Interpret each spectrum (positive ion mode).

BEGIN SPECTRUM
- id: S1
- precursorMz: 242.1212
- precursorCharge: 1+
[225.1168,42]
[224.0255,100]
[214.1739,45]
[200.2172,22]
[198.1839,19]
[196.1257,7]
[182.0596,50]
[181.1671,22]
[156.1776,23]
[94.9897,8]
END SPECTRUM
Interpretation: Ion formula probably C12H20NO2S+. A better scan would help confirm this. Much of the strong signal is not assigned to this ion. Retention 1.8 min.

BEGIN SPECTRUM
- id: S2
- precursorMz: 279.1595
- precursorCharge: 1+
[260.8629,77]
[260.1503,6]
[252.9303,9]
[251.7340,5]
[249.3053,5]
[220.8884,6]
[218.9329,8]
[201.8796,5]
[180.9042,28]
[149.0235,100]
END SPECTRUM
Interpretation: The ion is C16H23O4+. A better scan would help confirm this. Retention 1.9 min.

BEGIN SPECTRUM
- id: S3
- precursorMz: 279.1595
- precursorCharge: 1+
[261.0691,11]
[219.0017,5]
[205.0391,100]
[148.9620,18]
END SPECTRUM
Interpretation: Ion formula probably C16H23O4+. A better scan would help confirm this. Much of the strong signal is not assigned to this ion. Retention 2.0 min.

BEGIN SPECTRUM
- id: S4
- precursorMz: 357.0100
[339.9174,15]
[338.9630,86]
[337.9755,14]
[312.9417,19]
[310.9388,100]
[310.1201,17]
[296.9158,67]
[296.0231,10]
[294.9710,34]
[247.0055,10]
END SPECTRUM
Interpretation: Likely inorganic or metal-containing ion. Retention 2.2 min.

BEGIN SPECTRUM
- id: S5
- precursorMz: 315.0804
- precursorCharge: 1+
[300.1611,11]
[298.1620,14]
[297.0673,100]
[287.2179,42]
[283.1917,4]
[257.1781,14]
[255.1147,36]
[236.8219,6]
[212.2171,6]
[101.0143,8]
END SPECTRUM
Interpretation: Ion formula probably C10H16N2NaO8+. Another ion of the same compound would help confirm this. Much of the strong signal is not assigned to this ion. Retention 2.4 min.

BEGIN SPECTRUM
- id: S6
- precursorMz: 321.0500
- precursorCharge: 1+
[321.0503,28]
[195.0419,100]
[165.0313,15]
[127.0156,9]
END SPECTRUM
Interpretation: Formula candidates: C8H19O9P2+ 0.80; C14H15ClNaO5+ 0.14. The first would be C8H18O9P2 as [M+H]+. If C8H19O9P2+: fragment formulas: 195.0419 C6H12O5P+, 165.0313 C5H10O4P+, 127.0156 C2H8O4P+. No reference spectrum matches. Retention 2.4 min.

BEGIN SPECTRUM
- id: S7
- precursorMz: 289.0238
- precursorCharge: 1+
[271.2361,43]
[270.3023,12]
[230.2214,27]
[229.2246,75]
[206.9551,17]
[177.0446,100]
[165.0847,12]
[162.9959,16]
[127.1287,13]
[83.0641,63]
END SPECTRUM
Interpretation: The ion is C7H15O8P2+. A better scan would help confirm this. Much of the strong signal is not assigned to this ion. Retention 2.5 min.

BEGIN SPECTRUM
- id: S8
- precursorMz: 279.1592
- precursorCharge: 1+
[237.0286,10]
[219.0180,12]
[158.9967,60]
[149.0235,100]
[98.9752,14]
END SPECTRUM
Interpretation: Ion C16H23O4+, likely [M+H]+ of C16H22O4; structure open. Class: Benzene and substituted derivatives. Retention 2.5 min.
Possible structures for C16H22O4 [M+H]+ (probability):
  0.16 Octyl hydrogen phthalate, CCCCCCCCOC(=O)c1ccccc1C(=O)O
  0.04 Diisobutyl phthalate, CC(C)COC(=O)c1ccccc1C(=O)OCC(C)C
  0.04 Dibutyl phthalate, CCCCOC(=O)c1ccccc1C(=O)OCCCC
  0.76 none of these
Peak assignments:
  m/z 149.0235 C8H5O3+

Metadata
Sample origin: Homo sapiens
Mass spectrometer: LTQ Velos ETD
Study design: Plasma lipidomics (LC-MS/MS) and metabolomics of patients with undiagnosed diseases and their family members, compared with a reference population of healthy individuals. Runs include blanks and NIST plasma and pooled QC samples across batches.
Method: LC-MS/MS lipidomics, positive mode
Clinical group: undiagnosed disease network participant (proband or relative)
Material: blood plasma
Data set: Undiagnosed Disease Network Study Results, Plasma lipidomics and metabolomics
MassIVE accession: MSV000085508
